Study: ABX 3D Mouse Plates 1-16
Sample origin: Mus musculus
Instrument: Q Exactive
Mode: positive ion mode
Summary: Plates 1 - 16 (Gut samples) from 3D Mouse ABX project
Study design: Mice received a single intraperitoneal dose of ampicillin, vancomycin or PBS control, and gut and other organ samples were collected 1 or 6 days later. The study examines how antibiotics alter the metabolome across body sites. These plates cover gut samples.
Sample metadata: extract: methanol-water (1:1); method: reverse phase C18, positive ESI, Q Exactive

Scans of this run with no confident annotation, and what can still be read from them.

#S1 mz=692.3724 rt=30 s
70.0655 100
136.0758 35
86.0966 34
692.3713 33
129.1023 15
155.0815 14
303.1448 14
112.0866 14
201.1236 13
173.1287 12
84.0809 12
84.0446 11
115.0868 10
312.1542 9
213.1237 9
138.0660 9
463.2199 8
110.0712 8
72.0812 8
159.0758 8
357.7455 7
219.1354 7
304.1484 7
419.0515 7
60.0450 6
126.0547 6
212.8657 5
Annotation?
Fragments with one fitting formula: 173.1287 C8H17N2O2+, 155.0815 C7H11N2O2+, 138.0660 C6H8N3O+, 136.0758 C8H10NO+, 115.0868 C5H11N2O+, 112.0866 C5H10N3+, 110.0712 C5H8N3+, 86.0966 C5H12N+, 84.0809 C5H10N+, 84.0446 C4H6NO+, 72.0812 C4H10N+, 70.0655 C4H8N+, 60.0450 C2H6NO+. Commonly read as 136.0758 (tyrosine immonium), 86.0966 (leucine or isoleucine immonium), 70.0655 (proline immonium), though other structures fit.

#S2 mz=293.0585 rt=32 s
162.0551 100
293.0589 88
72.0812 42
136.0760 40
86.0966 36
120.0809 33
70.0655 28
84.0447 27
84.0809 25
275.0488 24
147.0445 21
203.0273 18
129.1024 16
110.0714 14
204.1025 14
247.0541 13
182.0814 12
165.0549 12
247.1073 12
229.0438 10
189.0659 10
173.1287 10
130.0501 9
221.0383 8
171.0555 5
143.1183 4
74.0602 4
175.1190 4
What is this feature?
Losses from the precursor: H2O to 275.0488, CH2O2 to 247.0541, CH2O2 + H2O to 229.0438. Tentative formulas, best first: C13H13N2O4S+, score 0.53. If right, neutral C13H12N2O4S, [M+H]+. If C13H13N2O4S+: main product ions: 275.0488 C13H11N2O3S+, 247.0541 C12H11N2O2S+, 229.0438 C12H9N2OS+, 221.0383 C10H9N2O2S+, 203.0273 C10H7N2OS+, 189.0659 C10H9N2O2+, 171.0555 C10H7N2O+, 165.0549 C9H9O3+, 162.0551 C9H8NO2+, 147.0445 C9H7O2+, 136.0760 C8H10NO+, 130.0501 C5H8NO3+, 120.0809 C8H10N+, 84.0447 C4H6NO+, 74.0602 C3H8NO+, 70.0655 C4H8N+.

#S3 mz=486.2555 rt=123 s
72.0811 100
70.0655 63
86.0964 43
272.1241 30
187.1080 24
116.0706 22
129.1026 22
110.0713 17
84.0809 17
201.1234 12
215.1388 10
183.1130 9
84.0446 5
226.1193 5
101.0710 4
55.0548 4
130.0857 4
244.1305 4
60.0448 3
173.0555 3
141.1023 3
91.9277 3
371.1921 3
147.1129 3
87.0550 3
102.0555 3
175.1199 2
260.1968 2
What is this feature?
Best ion formula, uncertain: C21H36N5O8+. Estimated probability 0.59.
Peak assignments: 70.0655 C4H8N+ | 72.0811 C4H10N+ | 84.0446 C4H6NO+ | 84.0809 C5H10N+ | 86.0964 C5H12N+ | 101.0710 C4H9N2O+ | 110.0713 C5H8N3+ | 116.0706 C5H10NO2+ | 183.1130 C9H15N2O2+ | 187.1080 C8H15N2O3+ | 201.1234 C9H17N2O3+ | 215.1388 C10H19N2O3+ | 226.1193 C10H16N3O3+ | 272.1241 C11H18N3O5+
Candidates for C21H35N5O8 [M+H]+, with the chance of each: CC(C)C(NC(=O)C(CC(=O)O)NC(=O)CN)C(=O)NC(C(=O)N1CCCC1C(=O)O)C(C)C (in silico): 11% | none of these: 89%
